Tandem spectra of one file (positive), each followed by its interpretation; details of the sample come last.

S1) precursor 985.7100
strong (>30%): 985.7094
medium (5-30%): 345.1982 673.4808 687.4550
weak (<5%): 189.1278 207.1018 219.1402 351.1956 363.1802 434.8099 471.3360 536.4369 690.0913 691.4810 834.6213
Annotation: Ion formula probably C55H102O12P+. This scan alone may not settle the call. RT = 816 s.
Peak formulas, by exact mass: 189.1278 C13H17O+; 207.1018 C12H15O3+; 351.1956 C23H27O3+; 363.1802 C20H27O6+; 673.4808 C37H70O8P+; 691.4810 C40H67O9+; 985.7094 precursor

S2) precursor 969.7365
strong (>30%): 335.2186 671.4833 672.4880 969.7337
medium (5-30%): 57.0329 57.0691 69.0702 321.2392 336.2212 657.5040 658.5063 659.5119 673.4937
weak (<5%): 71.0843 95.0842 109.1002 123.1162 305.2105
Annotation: Ion formula probably C57H102NaO10+. RT = 817 s.
Peak formulas, by exact mass: 57.0329 C3H5O+; 57.0691 C4H9+; 69.0702 C5H9+; 109.1002 C8H13+; 123.1162 C9H15+; 305.2105 C19H29O3+; 321.2392 C18H34NaO3+; 335.2186 C18H32NaO4+; 657.5040 C39H70NaO6+; 671.4833 C39H68NaO7+; 969.7337 precursor

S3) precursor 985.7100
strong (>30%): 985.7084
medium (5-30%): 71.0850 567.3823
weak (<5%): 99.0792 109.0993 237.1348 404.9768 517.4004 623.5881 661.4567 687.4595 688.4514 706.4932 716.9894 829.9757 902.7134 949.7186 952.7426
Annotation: A weak lead: PI 46:2, C55H103O13P, [M+H-H2O]+. RT = 817 s.
Peak formulas, by exact mass: 71.0850 C5H11+; 517.4004 C29H58O5P+; 567.3823 C32H56O6P+; 687.4595 C37H68O9P+; 706.4932 C41H71O7P+•; 985.7084 precursor

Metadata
Species: Tunicata
Mass spectrometer: 6545 Q-TOF LC/MS
Study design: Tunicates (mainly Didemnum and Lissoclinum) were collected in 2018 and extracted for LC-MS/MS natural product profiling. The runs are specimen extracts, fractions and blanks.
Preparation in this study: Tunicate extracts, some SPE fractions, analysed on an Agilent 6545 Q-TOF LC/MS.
Method: Agilent 6545 Q-TOF LC/MS
Material: tunicate
Title: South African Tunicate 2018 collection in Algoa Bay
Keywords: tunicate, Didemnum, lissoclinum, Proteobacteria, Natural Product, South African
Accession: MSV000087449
